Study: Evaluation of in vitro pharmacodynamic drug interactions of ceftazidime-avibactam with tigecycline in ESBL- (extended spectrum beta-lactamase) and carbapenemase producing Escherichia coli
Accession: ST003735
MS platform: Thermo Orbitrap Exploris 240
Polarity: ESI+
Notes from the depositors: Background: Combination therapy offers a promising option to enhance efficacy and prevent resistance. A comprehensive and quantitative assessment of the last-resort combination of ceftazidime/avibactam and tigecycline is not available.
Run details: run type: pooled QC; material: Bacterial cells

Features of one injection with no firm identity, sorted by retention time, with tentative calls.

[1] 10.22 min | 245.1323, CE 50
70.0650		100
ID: [M+H]+ of C10H17N3O4; probably Pro-Gln, NC(=O)CCC(NC(=O)C1CCCN1)C(=O)O or a near isomer. Class: Carboxylic acids and derivatives. What was isolated is the M+1 isotope of that ion. (p = 0.78) The spectrum may be mixed.

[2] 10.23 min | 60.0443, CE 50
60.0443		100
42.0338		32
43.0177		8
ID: The ion is C2H6NO+. May be an in-source fragment. (p = 0.99).
Peak formulas, by exact mass: 60.0443: C2H6NO+ (precursor) | 43.0177: C2H3O+ loss of NH3 | 42.0338: C2H4N+ loss of H2O

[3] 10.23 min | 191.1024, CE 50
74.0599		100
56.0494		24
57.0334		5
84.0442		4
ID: Tentatively H-thr-ala-oh, CC(NC(=O)C(N)C(C)O)C(=O)O or a related isomer (C7H14N2O4, [M+H]+). (p = 0.65).
Peak formulas, by exact mass: 84.0442: C4H6NO+ | 74.0599: C3H8NO+ | 57.0334: C3H5O+ | 56.0494: C3H6N+
Possible structures for C7H14N2O4 [M+H]+ (probability): H-thr-ala-oh, CC(NC(=O)C(N)C(C)O)C(=O)O, p=65% | not listed, p=35%

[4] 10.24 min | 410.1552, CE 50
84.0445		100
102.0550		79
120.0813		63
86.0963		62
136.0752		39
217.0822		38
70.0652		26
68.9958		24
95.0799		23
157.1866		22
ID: C18H24N3O8+; most likely C18H23N3O8 as [M+H]+. No structure assigned. (p = 0.96).
Peak formulas, by exact mass: 217.0822: C8H13N2O5+ | 136.0752: C8H10NO+ | 120.0813: C8H10N+ | 102.0550: C4H8NO2+ | 86.0963: C5H12N+ | 84.0445: C4H6NO+ | 70.0652: C4H8N+
Possible structures for C18H23N3O8 [M+H]+ (probability): Asp-Glu-Phe, NC(CC(=O)O)C(=O)NC(CCC(=O)O)C(=O)NC(Cc1ccccc1)C(=O)O, p=30% | Glu-Asp-Phe, NC(CCC(=O)O)C(=O)NC(CC(=O)O)C(=O)NC(Cc1ccccc1)C(=O)O, p=11% | not listed, p=59%

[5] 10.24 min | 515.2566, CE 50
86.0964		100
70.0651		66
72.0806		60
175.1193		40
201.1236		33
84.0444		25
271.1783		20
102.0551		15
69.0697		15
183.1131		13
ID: Candidate ion formulas, none certain: C28H39N2O5S+ (72% of fragment height). If C28H39N2O5S+: fragment formulas: 201.1236 C9H17N2O3+, 183.1131 C9H15N2O2+, 102.0551 C4H8NO2+, 86.0964 C5H12N+, 84.0444 C4H6NO+, 72.0806 C4H10N+, 70.0651 C4H8N+, 69.0697 C5H9+.

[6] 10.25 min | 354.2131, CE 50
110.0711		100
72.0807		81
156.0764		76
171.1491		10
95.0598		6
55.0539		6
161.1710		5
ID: Tentatively CC(C)C(N)C(=O)NC(C(=O)NC(Cc1cnc[nH]1)C(=O)O)C(C)C or a related isomer (C16H27N5O4, [M+H]+). (p = 0.63).
Peak formulas, by exact mass: 171.1491: C9H19N2O+ | 156.0764: C6H10N3O2+ | 110.0711: C5H8N3+ | 95.0598: C5H7N2+ | 72.0807: C4H10N+ | 55.0539: C4H7+
Possible structures for C16H27N5O4 [M+H]+ (probability): CC(C)C(N)C(=O)NC(C(=O)NC(Cc1cnc[nH]1)C(=O)O)C(C)C, p=63% | not listed, p=37%

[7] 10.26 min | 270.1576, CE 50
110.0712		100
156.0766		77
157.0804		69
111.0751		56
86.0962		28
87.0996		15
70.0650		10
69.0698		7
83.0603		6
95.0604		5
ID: Small ions: 156.0766 C6H10N3O2+, 110.0712 C5H8N3+, 95.0604 C5H7N2+, 86.0962 C5H12N+, 83.0603 C4H7N2+, 70.0650 C4H8N+, 69.0698 C5H9+. Commonly read as 110.0712 (histidine immonium), 86.0962 (leucine or isoleucine immonium), though other structures fit. The spectrum may be mixed.

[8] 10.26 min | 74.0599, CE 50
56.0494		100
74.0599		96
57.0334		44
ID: The ion is C3H8NO+. May be an in-source fragment. (p = 1.00).
Peak formulas, by exact mass: 74.0599: C3H8NO+ (precursor) | 57.0334: C3H5O+ loss of NH3 | 56.0494: C3H6N+ loss of H2O

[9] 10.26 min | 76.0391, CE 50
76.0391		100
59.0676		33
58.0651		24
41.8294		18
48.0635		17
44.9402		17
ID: Best ion formula, uncertain: C2H6NO2+.

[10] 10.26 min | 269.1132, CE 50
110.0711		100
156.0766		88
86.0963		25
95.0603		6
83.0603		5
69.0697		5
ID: Small ions: 110.0711 C5H8N3+, 95.0603 C5H7N2+, 86.0963 C5H12N+. Commonly read as 110.0711 (histidine immonium), 86.0963 (leucine or isoleucine immonium), though other structures fit. The spectrum may be mixed.

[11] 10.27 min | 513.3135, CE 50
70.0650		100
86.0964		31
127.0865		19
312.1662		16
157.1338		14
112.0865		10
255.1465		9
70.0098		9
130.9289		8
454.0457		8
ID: C22H41N8O6+; most likely C22H40N8O6 as [M+H]+. No structure assigned. (p = 0.84).
Peak formulas, by exact mass: 312.1662: C13H22N5O4+ | 157.1338: C8H17N2O+ | 127.0865: C6H11N2O+ | 112.0865: C5H10N3+ | 86.0964: C5H12N+ | 70.0650: C4H8N+

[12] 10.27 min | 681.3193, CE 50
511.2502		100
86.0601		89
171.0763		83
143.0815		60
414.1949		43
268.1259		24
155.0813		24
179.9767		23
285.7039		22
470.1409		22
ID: C29H45N8O11+; most likely C29H44N8O11 as [M+H]+. No structure assigned. (p = 0.76).
Peak formulas, by exact mass: 511.2502: C22H35N6O8+ | 470.1409: C19H24N3O11+ | 414.1949: C12H28N7O9+ | 179.9767: C3H2NO8+ | 171.0763: C7H11N2O3+ | 155.0813: C7H11N2O2+ | 143.0815: C6H11N2O2+ | 86.0601: C4H8NO+
Possible structures for C29H44N8O11 [M+H]+ (probability): CC(NC(=O)CNC(=O)C1CCCN1C(=O)CNC(=O)C1CC(O)CN1C(=O)C1CCCN1C(=O)CNC(=O)C1CC(O)CN1)C(=O)O (in silico), p=15% | not listed, p=85%

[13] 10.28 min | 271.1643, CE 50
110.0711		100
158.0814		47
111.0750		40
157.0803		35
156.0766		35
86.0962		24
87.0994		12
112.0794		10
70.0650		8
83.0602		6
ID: Small ions: 158.0814 C7H12NO3+, 110.0711 C5H8N3+, 86.0962 C5H12N+, 83.0602 C4H7N2+, 70.0650 C4H8N+. Commonly read as 110.0711 (histidine immonium), 86.0962 (leucine or isoleucine immonium), though other structures fit. The spectrum may be mixed.

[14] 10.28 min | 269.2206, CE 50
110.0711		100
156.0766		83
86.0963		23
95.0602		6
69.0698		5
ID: Small ions: 95.0602 C5H7N2+, 86.0963 C5H12N+. Commonly read as 86.0963 (leucine or isoleucine immonium), though other structures fit. The spectrum may be mixed.

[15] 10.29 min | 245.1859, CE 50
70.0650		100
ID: C12H25N2O3+; most likely C12H24N2O3 as [M+H]+. No structure assigned. Class: Carboxylic acids and derivatives. A better scan would help confirm this. (p = 0.88) The spectrum may be mixed.
Peak formulas, by exact mass: 70.0650: C4H8N+

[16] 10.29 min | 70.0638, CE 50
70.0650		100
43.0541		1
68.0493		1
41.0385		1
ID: Best ion formula, uncertain: C4H8N+. (p = 0.88).
Peak formulas, by exact mass: 70.0650: C4H8N+ (precursor) | 43.0541: C3H7+ loss of HCN | 41.0385: C3H5+ loss of CH3N

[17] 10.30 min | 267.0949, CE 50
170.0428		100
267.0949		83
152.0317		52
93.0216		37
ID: Best ion formula, uncertain: C10H16N2NaO5+. Class: Carboxylic acids and derivatives. (p = 0.61).
Peak formulas, by exact mass: 267.0949: C10H16N2NaO5+ (precursor) | 170.0428: C5H9NNaO4+ loss of C5H7NO | 152.0317: C5H7NNaO3+ | 93.0216: C5H3NO+•

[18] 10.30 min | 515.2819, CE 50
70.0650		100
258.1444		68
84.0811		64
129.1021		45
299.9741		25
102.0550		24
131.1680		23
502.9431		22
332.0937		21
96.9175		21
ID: Possibly a dimer of the ion at 258.1444. Small ions: 129.1021 C6H13N2O+, 102.0550 C4H8NO2+, 84.0811 C5H10N+, 70.0650 C4H8N+. Commonly read as 84.0811 (lysine or pipecolate immonium), 70.0650 (proline immonium), though other structures fit.

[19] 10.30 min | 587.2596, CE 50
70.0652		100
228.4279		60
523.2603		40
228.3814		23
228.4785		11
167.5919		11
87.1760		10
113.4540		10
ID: C23H39N8O8S+; most likely C23H38N8O8S as [M+H]+. No structure assigned. A better scan would help confirm this. (p = 0.75).
Peak formulas, by exact mass: 523.2603: C22H35N8O7+ loss of CH4OS | 70.0652: C4H8N+
Possible structures for C23H38N8O8S [M+H]+ (probability): CS(=O)CCC(NC(=O)C1CCC(=O)N1)C(=O)NCC(=O)N1CCCC1C(=O)NC(CCCNC(=N)N)C(=O)O (in silico), p=11% | not listed, p=89%

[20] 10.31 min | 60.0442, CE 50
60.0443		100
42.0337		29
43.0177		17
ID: The ion is C2H6NO+. May be an in-source fragment. (p = 0.99).
Peak formulas, by exact mass: 60.0443: C2H6NO+ (precursor) | 43.0177: C2H3O+ loss of NH3 | 42.0337: C2H4N+ loss of H2O

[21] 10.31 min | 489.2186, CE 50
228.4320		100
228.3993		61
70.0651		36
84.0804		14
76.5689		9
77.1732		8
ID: The ion is C20H33N4O10+. This ion alone may not settle the call. Much of the strong signal is not assigned to this ion.

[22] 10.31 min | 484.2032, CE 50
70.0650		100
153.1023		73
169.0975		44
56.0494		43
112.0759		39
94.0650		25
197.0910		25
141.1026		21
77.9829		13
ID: Small ions: 169.0975 C8H13N2O2+, 153.1023 C8H13N2O+, 141.1026 C7H13N2O+, 112.0759 C6H10NO+, 94.0650 C6H8N+, 70.0650 C4H8N+, 56.0494 C3H6N+. Commonly read as 70.0650 (proline immonium), though other structures fit. Candidate ion formulas, none certain: C20H30N5O9+ (93% of fragment height).

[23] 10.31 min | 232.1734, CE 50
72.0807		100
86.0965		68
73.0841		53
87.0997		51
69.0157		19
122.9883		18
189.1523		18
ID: Tentatively ValylIsoleucine, CCC(C)C(NC(=O)C(N)C(C)C)C(=O)O or a related isomer (C11H22N2O3, [M+H]+). Class: Carboxylic acids and derivatives. What was isolated is the M+1 isotope of that ion. (p = 0.51)

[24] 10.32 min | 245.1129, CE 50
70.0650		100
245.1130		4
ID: C10H17N2O5+; most likely C10H16N2O5 as [M+H]+. No structure assigned. Class: Carboxylic acids and derivatives. A better scan would help confirm this. (p = 0.74).
Peak formulas, by exact mass: 245.1130: C10H17N2O5+ (precursor) | 70.0650: C4H8N+
Possible structures (probability): Prolylglutamic acid, O=C(O)CCC(NC(=O)C1CCCN1)C(=O)O as [M+H]+, p=25% | CC(CO)C(N)C(=O)NC(CCC(=O)O)C(=O)O as [M+H-H2O]+ (in silico), p=3% | not listed, p=72%

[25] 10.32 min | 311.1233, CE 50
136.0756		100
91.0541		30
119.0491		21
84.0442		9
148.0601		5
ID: [M+H]+ of C14H18N2O6; probably tyrosylglutamic acid, NC(Cc1ccc(O)cc1)C(=O)NC(CCC(=O)O)C(=O)O or a near isomer. Class: Carboxylic acids and derivatives. (p = 0.77).
Peak formulas, by exact mass: 148.0601: C5H10NO4+ | 136.0756: C8H10NO+ | 119.0491: C8H7O+ | 91.0541: C7H7+ | 84.0442: C4H6NO+
Possible structures for C14H18N2O6 [M+H]+ (probability): tyrosylglutamic acid, NC(Cc1ccc(O)cc1)C(=O)NC(CCC(=O)O)C(=O)O, p=77% | not listed, p=23%

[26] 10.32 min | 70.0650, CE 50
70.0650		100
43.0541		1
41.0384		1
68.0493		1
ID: The ion is C4H8N+. May be an in-source fragment. (p = 0.99).
Peak formulas, by exact mass: 70.0650: C4H8N+ (precursor) | 43.0541: C3H7+ loss of HCN | 41.0384: C3H5+ loss of CH3N

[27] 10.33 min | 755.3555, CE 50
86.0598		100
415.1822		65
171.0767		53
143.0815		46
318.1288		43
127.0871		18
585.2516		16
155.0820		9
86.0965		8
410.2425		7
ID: Small ions: 171.0767 C7H11N2O3+, 143.0815 C6H11N2O2+, 86.0965 C5H12N+, 86.0598 C4H8NO+.

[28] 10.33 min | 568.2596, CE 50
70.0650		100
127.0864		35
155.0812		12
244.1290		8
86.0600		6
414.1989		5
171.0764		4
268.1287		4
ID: Small ions: 155.0812 C7H11N2O2+, 127.0864 C6H11N2O+, 86.0600 C4H8NO+, 70.0650 C4H8N+. Commonly read as 70.0650 (proline immonium), though other structures fit. The spectrum may be mixed.

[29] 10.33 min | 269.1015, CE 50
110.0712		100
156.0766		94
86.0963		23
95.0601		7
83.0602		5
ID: Best ion formula, uncertain: C10H16N2NaO5+. What was isolated is the M+2 isotope of that ion. The spectrum may be mixed.

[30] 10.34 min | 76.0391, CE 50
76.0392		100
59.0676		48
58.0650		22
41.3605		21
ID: Best ion formula, uncertain: C2H6NO2+.

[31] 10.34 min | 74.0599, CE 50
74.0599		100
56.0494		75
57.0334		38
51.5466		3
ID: C3H8NO+; most likely C3H7NO as [M+H]+. No structure assigned. (p = 0.89).
Peak formulas, by exact mass: 74.0599: C3H8NO+ (precursor) | 57.0334: C3H5O+ loss of NH3 | 56.0494: C3H6N+ loss of H2O
Possible structures for C3H7NO [M+H]+ (probability): Aminoacetone, CC(=O)CN, p=39% | Propanamide, CCC(N)=O, p=9% | 2-aminoprop-2-en-1-ol, C=C(N)CO, p=3% | not listed, p=49%

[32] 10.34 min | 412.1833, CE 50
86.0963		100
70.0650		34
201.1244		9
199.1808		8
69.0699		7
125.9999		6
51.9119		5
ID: Best ion formula, uncertain: C15H31N3O8P+. (p = 0.68).
Peak formulas, by exact mass: 199.1808: C11H23N2O+ | 86.0963: C5H12N+ | 70.0650: C4H8N+ | 69.0699: C5H9+

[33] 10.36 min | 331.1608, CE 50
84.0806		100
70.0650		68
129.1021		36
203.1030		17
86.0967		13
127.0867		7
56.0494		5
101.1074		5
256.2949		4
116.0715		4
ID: C13H23N4O6+; most likely C13H22N4O6 as [M+H]+. No structure assigned. (p = 0.86).
Peak formulas, by exact mass: 203.1030: C8H15N2O4+ | 129.1021: C6H13N2O+ | 127.0867: C6H11N2O+ | 101.1074: C5H13N2+ | 86.0967: C5H12N+ | 84.0806: C5H10N+ | 70.0650: C4H8N+ | 56.0494: C3H6N+

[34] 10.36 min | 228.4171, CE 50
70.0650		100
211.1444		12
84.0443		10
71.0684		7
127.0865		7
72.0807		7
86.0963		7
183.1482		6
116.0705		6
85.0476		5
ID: No confident match or formula. The spectrum may be mixed.
